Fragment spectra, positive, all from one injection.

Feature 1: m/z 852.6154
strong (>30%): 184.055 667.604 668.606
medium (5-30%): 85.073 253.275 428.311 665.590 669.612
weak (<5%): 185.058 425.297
Tentative composition C48H87NO9P+. RT = 464 s

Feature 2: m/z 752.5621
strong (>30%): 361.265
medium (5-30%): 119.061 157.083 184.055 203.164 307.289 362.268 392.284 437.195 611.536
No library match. Formula: undetermined. Fragments with one fitting formula: 119.061 C7H7N2+. RT = 452 s

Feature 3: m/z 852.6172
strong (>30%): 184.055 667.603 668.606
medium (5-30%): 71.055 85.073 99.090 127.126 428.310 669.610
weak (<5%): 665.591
Tentative composition C48H87NO9P+. RT = 467 s

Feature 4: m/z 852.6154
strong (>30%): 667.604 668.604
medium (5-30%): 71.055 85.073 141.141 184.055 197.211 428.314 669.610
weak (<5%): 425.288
Tentative composition C48H87NO9P+. (p = 0.52). RT = 418 s.
Assigned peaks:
m/z 428.314 C20H47NO6P+
m/z 667.604 C45H79O3+

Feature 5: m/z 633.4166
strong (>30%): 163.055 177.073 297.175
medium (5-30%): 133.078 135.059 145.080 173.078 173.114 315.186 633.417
Tentative composition C40H57O6+. This ion alone may not settle the call. Much of the strong signal is not assigned to this ion. RT = 423 s

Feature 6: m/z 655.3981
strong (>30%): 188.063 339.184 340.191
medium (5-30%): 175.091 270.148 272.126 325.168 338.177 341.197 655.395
Tentative composition C40H56NaO6+. RT = 424 s

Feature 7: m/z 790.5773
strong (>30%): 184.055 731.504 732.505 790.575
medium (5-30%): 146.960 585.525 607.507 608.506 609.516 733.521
Tentative composition C46H81NO7P+. The call may need more than this one scan. RT = 476 s

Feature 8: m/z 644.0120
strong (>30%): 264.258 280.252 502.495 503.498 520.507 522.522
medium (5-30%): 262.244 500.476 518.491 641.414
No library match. Formula: undetermined. RT = 445 s

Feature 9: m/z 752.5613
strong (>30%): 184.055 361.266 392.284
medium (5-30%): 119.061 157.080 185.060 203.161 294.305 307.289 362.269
Tentative composition C43H79NO7P+. A better scan would help confirm this. RT = 490 s

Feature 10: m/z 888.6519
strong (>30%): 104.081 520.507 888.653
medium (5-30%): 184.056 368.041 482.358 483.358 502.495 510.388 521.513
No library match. Formula: undetermined. Fragments with one fitting formula: 104.081 C3H10N3O+. RT = 437 s

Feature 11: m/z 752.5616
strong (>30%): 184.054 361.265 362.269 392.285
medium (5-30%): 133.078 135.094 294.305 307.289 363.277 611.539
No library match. Formula: undetermined. Precursor loses C2H8NO4P to 611.539. RT = 457 s

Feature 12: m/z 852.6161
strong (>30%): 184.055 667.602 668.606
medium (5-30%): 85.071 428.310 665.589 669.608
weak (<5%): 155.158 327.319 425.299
Tentative composition C48H87NO9P+. RT = 468 s

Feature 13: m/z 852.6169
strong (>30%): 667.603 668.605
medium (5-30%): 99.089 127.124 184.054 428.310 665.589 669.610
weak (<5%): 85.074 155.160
Tentative composition C48H87NO9P+. RT = 419 s

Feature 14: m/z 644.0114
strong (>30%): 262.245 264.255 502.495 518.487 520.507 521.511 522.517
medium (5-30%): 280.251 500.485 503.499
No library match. Formula: undetermined. RT = 457 s

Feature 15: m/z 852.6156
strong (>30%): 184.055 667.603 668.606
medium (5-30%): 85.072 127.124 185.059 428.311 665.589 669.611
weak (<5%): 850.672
Tentative composition C48H87NO9P+. RT = 505 s

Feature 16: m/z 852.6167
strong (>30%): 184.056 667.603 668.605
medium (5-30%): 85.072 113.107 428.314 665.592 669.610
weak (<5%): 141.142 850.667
Tentative composition C48H87NO9P+. RT = 500 s

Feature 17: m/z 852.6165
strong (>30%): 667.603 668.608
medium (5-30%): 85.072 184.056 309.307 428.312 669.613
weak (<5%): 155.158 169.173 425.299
Tentative composition C48H87NO9P+. (p = 0.52). RT = 421 s.
Assigned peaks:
m/z 667.603 C45H79O3+

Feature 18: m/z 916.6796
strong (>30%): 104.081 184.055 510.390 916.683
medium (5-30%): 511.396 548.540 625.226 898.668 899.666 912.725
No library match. Formula: undetermined. Precursor loses H2O to 898.668. Fragments with one fitting formula: 104.081 C3H10N3O+. RT = 491 s

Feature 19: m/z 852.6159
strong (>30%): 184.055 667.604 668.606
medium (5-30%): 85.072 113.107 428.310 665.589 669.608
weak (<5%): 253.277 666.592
Tentative composition C48H87NO9P+. (p = 0.52). RT = 499 s.
Assigned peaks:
m/z 667.604 C45H79O3+

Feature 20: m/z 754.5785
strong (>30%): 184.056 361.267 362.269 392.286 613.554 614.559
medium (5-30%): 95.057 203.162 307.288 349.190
Tentative composition C43H81NO7P+. RT = 527 s

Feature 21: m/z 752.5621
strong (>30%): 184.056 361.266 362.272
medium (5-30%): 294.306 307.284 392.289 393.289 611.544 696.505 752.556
Tentative composition C43H79NO7P+. A better scan would help confirm this. RT = 494 s

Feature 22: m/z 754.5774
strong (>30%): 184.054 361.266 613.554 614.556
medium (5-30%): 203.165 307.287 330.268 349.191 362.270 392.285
Tentative composition C43H81NO7P+. (p = 0.52). RT = 530 s.
Assigned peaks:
m/z 203.165 C11H23O3+
m/z 349.191 C20H30O3P+
m/z 613.554 C41H73O3+

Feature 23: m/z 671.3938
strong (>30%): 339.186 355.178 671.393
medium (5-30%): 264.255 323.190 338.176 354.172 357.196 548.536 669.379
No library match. Tentative formulas, best first: C34H59N2O9S+ (95% of fragment height). RT = 431 s

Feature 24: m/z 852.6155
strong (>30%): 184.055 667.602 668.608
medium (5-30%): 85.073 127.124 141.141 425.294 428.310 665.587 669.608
Tentative composition C48H87NO9P+. (p = 0.52). RT = 502 s.
Assigned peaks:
m/z 665.587 C45H77O3+
m/z 667.602 C45H79O3+
m/z 668.608 C45H80O3+•

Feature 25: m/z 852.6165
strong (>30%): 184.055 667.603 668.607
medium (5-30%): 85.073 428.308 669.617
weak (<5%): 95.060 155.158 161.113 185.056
Tentative composition C48H87NO9P+. (p = 0.52). RT = 427 s.
Assigned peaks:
m/z 667.603 C45H79O3+
m/z 669.617 C45H81O3+

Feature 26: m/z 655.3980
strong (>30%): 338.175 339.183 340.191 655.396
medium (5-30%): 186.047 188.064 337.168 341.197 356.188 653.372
Ion C40H56NaO6+, likely [M+Na]+ of C40H56O6; structure open. RT = 427 s

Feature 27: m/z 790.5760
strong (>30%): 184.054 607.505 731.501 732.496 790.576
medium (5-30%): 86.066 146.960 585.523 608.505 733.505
Tentative composition C46H81NO7P+. The call may need more than this one scan. (p = 0.55). RT = 460 s.
Assigned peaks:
m/z 585.523 C39H69O3+
m/z 607.505 C34H72O6P+
m/z 608.505 C40H66NO3+
m/z 731.501 C43H72O7P+
m/z 732.496 C42H71NO7P+
m/z 790.576 C46H81NO7P+ precursor

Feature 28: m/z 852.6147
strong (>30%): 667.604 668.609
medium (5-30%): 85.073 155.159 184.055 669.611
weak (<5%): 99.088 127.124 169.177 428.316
Tentative composition C48H87NO9P+. (p = 0.52). RT = 429 s.
Assigned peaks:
m/z 667.604 C45H79O3+

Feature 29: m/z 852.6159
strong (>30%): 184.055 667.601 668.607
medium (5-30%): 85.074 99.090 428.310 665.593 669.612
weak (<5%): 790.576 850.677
Tentative composition C48H87NO9P+. (p = 0.52). RT = 469 s.
Assigned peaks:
m/z 667.601 C45H79O3+
m/z 790.576 C46H81NO7P+

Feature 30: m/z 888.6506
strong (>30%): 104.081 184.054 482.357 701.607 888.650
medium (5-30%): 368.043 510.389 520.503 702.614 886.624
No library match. Formula: undetermined. Fragments with one fitting formula: 104.081 C3H10N3O+. RT = 486 s

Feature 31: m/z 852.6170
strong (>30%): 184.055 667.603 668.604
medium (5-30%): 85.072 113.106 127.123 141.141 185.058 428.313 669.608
Tentative composition C48H87NO9P+. (p = 0.52). RT = 432 s.
Assigned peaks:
m/z 428.313 C20H47NO6P+
m/z 667.603 C45H79O3+

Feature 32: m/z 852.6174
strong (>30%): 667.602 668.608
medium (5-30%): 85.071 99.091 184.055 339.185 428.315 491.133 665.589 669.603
Tentative composition C48H87NO9P+. (p = 0.52). RT = 423 s.
Assigned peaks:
m/z 665.589 C45H77O3+
m/z 667.602 C45H79O3+
m/z 669.603 C41H81O6+

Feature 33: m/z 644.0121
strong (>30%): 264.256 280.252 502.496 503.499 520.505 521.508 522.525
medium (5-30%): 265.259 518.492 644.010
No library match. Formula: undetermined. RT = 415 s

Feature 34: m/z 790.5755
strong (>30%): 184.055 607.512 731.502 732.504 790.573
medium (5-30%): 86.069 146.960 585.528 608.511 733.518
Tentative composition C46H81NO7P+. The call may need more than this one scan. RT = 470 s

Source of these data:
Acquired on: maXis
Study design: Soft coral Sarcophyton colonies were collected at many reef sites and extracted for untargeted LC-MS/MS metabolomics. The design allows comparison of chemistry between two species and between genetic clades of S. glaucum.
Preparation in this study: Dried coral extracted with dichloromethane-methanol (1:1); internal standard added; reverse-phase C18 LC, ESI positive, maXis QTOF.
Run details: extract: dichloromethane-methanol (1:1); run type: standard; method: C18 reverse phase, ESI positive, maXis
Project: Sarcophyton coral samples from Palau
Accession: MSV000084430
